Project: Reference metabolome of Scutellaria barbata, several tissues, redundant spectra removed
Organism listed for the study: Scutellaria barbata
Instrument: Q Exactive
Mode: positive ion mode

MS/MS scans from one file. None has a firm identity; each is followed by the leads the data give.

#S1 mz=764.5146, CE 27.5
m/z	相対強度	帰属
57.071	42	C4H9+
71.086	87	C5H11+
85.102	49	C6H13+
87.045	999	C4H7O2+
89.060	50	C4H9O2+
91.055	33
105.070	71	C8H9+
121.065	37
131.070	43	C6H11O3+
184.073	32
219.123	42	C10H19O5+
247.206	40	C17H27O+
291.231	74	C19H31O2+
764.517	57	C39H74NO13+ precursor
Best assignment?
Tentatively CCCCCCCCCc1ccc(OCCOCCOCCOCCOCCOCCOCCOCCOCCOCCOCCOC(C)=O)cc1 (C39H70O13, [M+NH4]+).
Possible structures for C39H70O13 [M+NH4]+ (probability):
CCCCCCCCCc1ccc(OCCOCCOCCOCCOCCOCCOCCOCCOCCOCCOCCOC(C)=O)cc1 (65%)
none of these (35%)

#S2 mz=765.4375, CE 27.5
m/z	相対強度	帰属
61.029	52	C2H5O2+
67.055	43	C5H7+
69.034	33	C4H5O+
73.029	46	C3H5O2+
79.055	38	C6H7+
81.071	45	C6H9+
91.040	39	C3H7O3+
93.070	47	C7H9+
97.029	40	C5H5O2+
105.070	81	C8H9+
443.189	44	C19H32NaO10+
487.215	62	C21H36NaO11+
519.292	74	C27H44NaO8+
765.438	999	C39H66NaO13+ precursor
What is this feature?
C39H66NaO13+; most likely C39H66O13 as [M+Na]+. No structure assigned.

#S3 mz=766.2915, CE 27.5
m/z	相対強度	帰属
93.034	123	C6H5O+
105.070	215	C8H9+
106.042	305	C7H6O+•
121.065	345	C8H9O+
133.065	216	C9H9O+
149.060	470	C9H9O2+
151.039	866	C8H7O3+
153.091	125	C9H13O2+
161.060	429	C10H9O2+
177.055	234	C10H9O3+
181.086	245	C10H13O3+
191.070	230	C11H11O3+
193.086	400	C11H13O3+
209.081	999	C11H13O4+
What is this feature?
Tentative composition C36H48NO17+.

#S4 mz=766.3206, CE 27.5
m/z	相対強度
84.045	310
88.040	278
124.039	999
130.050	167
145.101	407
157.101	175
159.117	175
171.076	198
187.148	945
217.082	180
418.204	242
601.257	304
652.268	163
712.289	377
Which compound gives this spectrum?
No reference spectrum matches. Formula: undetermined. Mass differences fit 3 H2O to 712.289. Low-mass fragments fit 171.076 C7H11N2O3+, 159.117 C12H15+, 157.101 C12H13+, 145.101 C11H13+, 130.050 C5H8NO3+, 124.039 C6H6NO2+, 88.040 C3H6NO2+, 84.045 C4H6NO+.

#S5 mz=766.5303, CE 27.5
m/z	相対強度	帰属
57.071	166	C4H9+
71.086	357	C5H11+
85.102	178	C6H13+
87.045	280	C4H7O2+
89.060	999	C4H9O2+
91.055	77	C7H7+
121.065	150	C8H9O+
131.070	121	C6H11O3+
133.086	805	C6H13O3+
147.080	82	C10H11O+
175.097	93	C8H15O4+
177.112	284	C8H17O4+
247.206	156	C17H27O+
291.232	331	C19H31O2+
Identity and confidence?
Tentatively CCCCCCCCCc1ccc(OCCOCCOCCOCCOCCOCCOCCOCCOCCOCCOCCOCCO)cc1 or a related isomer (C39H72O13, [M+NH4]+).
Possible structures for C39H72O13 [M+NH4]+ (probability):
CCCCCCCCCc1ccc(OCCOCCOCCOCCOCCOCCOCCOCCOCCOCCOCCOCCO)cc1 (33%)
CCCCCCC(C)(C)c1ccc(OCCOCCOCCOCCOCCOCCOCCOCCOCCOCCOCCOCCO)cc1 (4%)
none of these (63%)

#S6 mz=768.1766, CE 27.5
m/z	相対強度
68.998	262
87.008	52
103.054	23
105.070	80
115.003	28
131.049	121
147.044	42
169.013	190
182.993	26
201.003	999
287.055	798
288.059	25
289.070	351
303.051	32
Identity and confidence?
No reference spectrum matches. Formula: undetermined. Low-mass fragments fit 105.070 C8H9+, 87.008 C3H3O3+.

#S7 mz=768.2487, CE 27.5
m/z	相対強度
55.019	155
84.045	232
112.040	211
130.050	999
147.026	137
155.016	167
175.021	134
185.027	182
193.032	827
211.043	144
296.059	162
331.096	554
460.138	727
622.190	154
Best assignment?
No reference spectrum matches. Formula: undetermined. Mass differences fit C6H10O4 to 622.190. Low-mass fragments fit 130.050 C5H8NO3+, 112.040 C5H6NO2+, 84.045 C4H6NO+.

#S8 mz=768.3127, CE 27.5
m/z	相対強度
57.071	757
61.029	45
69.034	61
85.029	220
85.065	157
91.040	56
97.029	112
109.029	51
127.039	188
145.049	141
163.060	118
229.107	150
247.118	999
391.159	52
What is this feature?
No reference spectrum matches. Formula: undetermined. Low-mass fragments fit 127.039 C6H7O3+, 109.029 C6H5O2+, 97.029 C5H5O2+, 91.040 C3H7O3+, 85.065 C5H9O+, 85.029 C4H5O2+.

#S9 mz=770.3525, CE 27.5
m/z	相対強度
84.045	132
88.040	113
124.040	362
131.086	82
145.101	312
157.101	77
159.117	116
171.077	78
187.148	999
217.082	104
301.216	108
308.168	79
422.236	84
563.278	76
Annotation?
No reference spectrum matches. Formula: undetermined. Low-mass fragments fit 171.077 C7H11N2O3+, 159.117 C12H15+, 157.101 C12H13+, 145.101 C11H13+, 131.086 C10H11+, 124.040 C6H6NO2+, 88.040 C3H6NO2+, 84.045 C4H6NO+.

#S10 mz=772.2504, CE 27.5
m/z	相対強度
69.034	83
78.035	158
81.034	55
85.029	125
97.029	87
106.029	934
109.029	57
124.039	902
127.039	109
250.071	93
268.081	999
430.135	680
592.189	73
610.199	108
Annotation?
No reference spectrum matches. Formula: undetermined. Mass differences fit C6H10O5 to 610.199. Low-mass fragments fit 127.039 C6H7O3+, 124.039 C6H6NO2+, 109.029 C6H5O2+, 97.029 C5H5O2+, 85.029 C4H5O2+, 81.034 C5H5O+, 78.035 C5H4N+.

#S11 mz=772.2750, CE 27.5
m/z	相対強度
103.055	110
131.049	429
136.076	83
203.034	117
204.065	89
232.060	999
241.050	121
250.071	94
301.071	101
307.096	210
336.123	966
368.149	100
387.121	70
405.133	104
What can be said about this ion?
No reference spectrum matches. Formula: undetermined. Low-mass fragments fit 136.076 C8H10NO+, 103.055 C8H7+.

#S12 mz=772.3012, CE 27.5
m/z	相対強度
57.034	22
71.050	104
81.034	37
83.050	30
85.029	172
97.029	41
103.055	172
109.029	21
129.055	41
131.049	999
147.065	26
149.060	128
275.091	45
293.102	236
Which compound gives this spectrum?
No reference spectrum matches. Formula: undetermined. Low-mass fragments fit 103.055 C8H7+, 85.029 C4H5O2+.

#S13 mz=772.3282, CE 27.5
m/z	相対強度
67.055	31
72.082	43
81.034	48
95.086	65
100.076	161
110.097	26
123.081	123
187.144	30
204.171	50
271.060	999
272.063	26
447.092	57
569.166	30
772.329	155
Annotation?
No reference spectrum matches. Formula: undetermined. Low-mass fragments fit 123.081 C8H11O+, 100.076 C5H10NO+, 95.086 C7H11+.

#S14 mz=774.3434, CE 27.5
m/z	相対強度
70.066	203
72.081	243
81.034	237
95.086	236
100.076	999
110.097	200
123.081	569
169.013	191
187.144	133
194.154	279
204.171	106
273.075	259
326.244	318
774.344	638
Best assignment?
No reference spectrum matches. Formula: undetermined. Low-mass fragments fit 123.081 C8H11O+, 110.097 C7H12N+, 100.076 C5H10NO+, 95.086 C7H11+, 81.034 C5H5O+.

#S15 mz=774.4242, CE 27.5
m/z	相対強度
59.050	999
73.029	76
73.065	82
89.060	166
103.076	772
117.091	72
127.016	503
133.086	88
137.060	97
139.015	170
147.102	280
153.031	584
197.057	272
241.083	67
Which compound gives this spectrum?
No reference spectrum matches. Formula: undetermined. Low-mass fragments fit 147.102 C7H15O3+, 133.086 C6H13O3+, 117.091 C6H13O2+, 103.076 C5H11O2+, 89.060 C4H9O2+.
